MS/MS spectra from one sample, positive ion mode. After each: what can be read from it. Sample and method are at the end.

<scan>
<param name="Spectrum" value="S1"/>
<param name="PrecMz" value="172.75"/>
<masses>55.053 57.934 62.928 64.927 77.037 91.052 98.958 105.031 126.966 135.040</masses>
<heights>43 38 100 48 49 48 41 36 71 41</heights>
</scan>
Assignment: No confident match or formula. Retention 30.7 min.

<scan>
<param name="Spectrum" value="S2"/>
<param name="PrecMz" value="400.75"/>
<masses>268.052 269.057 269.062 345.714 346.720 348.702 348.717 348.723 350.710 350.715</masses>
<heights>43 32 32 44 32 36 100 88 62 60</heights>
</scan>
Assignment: Reads as inorganic or metal-containing ion. Retention 30.7 min.

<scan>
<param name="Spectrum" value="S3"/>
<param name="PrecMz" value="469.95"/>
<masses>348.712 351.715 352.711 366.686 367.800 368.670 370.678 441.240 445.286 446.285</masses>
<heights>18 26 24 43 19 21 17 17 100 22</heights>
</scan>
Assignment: Reads as inorganic or metal-containing ion. Retention 30.7 min.

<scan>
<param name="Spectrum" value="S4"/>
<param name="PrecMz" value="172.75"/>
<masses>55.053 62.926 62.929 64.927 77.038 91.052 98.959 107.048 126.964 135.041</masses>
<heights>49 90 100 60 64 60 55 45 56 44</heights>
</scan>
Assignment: No confident match or formula. Retention 30.7 min.

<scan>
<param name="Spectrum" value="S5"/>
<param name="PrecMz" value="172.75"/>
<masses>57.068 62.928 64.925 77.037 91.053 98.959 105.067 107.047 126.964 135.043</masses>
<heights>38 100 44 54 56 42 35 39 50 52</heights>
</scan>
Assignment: Unassigned. Retention 30.8 min.

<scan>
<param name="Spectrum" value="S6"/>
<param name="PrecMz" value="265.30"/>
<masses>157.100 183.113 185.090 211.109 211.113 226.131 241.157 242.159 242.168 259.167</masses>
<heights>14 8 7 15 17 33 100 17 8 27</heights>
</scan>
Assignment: No confident match or formula. Retention 30.8 min.

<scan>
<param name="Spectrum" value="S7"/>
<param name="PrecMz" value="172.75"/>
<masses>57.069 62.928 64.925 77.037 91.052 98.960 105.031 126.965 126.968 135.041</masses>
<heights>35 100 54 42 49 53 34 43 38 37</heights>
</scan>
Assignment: No confident match or formula. Retention 30.8 min.

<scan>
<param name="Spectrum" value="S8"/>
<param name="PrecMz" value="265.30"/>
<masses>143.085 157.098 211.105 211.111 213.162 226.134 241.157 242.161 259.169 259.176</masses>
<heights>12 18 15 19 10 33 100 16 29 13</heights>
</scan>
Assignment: No confident match or formula. Retention 30.8 min.

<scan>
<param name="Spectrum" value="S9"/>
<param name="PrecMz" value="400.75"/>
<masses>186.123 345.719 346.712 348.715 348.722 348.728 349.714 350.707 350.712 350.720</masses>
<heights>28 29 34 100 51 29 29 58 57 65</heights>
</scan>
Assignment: Reads as inorganic or metal-containing ion. Retention 30.8 min.

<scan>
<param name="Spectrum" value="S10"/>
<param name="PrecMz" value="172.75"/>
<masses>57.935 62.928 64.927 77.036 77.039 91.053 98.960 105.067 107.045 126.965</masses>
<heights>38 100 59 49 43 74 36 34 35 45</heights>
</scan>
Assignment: No annotation. Retention 30.8 min.

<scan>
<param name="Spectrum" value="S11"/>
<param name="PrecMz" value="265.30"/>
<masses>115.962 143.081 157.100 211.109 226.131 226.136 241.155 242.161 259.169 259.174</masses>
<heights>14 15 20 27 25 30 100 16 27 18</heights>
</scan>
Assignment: Unassigned. Retention 30.8 min.

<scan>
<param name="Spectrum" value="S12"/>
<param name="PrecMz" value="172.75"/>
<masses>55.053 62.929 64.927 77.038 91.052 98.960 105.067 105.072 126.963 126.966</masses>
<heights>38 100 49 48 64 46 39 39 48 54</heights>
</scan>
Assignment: No annotation. Retention 30.8 min.

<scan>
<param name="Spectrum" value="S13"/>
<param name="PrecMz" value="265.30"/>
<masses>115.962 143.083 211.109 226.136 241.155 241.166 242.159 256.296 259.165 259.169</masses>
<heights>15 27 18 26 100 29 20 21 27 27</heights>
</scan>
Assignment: No annotation. Retention 30.8 min.

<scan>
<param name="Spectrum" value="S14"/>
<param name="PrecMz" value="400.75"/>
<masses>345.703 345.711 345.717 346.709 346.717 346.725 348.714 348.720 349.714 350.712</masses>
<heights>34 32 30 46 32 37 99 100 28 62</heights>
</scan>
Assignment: Reads as inorganic or metal-containing ion. A better scan would help confirm this. Retention 30.8 min.

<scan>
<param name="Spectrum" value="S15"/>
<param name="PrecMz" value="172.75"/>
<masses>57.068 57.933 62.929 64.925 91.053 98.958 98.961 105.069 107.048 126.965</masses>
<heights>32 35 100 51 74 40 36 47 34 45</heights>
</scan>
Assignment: Unknown. Retention 30.8 min.

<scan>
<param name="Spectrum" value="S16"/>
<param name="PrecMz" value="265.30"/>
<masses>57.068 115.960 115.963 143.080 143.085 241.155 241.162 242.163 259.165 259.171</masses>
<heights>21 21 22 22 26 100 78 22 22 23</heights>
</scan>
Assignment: Not annotated. Retention 30.8 min.

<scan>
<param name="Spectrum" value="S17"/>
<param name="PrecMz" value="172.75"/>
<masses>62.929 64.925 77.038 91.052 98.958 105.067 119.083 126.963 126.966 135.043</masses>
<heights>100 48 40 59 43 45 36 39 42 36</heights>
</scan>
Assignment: No confident match or formula. Retention 30.8 min.

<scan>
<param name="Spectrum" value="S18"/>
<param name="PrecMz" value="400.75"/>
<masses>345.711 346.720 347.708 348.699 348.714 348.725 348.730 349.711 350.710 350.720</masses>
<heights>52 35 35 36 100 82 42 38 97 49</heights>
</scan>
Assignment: Reads as inorganic or metal-containing ion. Retention 30.8 min.

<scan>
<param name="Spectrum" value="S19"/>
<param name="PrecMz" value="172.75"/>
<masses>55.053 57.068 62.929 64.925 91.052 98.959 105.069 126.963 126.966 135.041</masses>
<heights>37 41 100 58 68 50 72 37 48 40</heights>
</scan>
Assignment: Unassigned. Retention 30.8 min.

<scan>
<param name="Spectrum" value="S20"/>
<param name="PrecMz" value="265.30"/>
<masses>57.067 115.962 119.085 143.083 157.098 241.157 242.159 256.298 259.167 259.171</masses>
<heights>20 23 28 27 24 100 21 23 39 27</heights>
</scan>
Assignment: No annotation. Retention 30.8 min.

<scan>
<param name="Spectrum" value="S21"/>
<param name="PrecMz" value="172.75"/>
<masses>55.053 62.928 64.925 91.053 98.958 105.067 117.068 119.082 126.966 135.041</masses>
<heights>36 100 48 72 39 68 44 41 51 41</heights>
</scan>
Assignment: Not annotated. Retention 30.8 min.

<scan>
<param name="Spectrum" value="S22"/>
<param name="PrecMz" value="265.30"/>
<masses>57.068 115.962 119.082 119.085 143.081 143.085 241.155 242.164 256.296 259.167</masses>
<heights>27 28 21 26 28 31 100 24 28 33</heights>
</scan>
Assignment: Unknown. Retention 30.8 min.

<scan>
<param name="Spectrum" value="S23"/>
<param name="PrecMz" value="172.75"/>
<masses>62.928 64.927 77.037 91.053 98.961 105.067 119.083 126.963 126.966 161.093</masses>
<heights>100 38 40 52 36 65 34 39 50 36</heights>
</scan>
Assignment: Unknown. Retention 30.8 min.

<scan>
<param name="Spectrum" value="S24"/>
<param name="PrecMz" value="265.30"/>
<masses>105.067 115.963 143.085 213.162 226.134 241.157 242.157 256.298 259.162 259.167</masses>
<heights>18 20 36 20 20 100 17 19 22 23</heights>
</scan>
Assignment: Unknown. Retention 30.8 min.

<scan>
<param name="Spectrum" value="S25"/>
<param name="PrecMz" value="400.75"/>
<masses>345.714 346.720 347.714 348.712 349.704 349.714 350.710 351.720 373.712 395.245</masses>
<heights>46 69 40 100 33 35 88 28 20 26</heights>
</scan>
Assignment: Reads as inorganic or metal-containing ion. Retention 30.9 min.

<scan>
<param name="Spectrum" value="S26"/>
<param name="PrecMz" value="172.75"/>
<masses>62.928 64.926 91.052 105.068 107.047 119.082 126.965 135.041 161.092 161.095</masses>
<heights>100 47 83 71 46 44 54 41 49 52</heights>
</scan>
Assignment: No annotation. Retention 30.9 min.

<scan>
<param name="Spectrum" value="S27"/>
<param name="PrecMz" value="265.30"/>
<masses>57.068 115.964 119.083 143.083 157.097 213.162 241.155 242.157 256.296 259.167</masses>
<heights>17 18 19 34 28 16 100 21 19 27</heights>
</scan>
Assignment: Not annotated. Retention 30.9 min.

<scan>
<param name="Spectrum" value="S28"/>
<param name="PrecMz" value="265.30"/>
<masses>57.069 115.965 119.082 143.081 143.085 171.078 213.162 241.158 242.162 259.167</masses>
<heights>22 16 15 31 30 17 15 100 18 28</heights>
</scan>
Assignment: Unknown. Retention 30.9 min.

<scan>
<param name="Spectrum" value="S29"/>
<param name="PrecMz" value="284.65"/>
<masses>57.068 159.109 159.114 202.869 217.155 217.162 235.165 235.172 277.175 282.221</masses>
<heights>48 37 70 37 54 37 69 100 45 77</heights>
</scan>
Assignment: Unknown. Retention 30.9 min.

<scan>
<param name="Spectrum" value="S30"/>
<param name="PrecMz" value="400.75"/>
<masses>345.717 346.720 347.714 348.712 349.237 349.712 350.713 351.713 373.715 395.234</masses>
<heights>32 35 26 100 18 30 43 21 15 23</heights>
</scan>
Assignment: Reads as inorganic or metal-containing ion. Retention 30.9 min.

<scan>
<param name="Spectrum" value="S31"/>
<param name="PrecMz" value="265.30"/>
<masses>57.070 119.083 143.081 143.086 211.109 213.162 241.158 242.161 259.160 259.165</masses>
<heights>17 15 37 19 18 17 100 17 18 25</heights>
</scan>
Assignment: Low-mass fragments fit 57.070 C4H9+. Retention 30.9 min.

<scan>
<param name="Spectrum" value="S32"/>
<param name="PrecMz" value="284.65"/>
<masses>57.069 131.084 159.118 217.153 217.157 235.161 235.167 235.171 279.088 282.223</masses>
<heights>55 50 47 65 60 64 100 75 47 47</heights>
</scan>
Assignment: No confident match or formula. Retention 30.9 min.

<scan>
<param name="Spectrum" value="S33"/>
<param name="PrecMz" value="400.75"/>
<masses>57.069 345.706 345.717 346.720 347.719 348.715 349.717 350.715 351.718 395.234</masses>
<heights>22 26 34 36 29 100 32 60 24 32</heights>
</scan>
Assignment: Reads as inorganic or metal-containing ion. Retention 30.9 min.

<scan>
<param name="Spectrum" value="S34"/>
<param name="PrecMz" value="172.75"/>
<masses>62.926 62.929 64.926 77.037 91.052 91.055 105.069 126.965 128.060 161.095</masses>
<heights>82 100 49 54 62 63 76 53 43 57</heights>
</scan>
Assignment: Not annotated. Retention 30.9 min.

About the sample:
Species named by the depositors: Water
Method: in-house method, reversed-phase LC-HRMS
Material: drinking water passive sampler extract
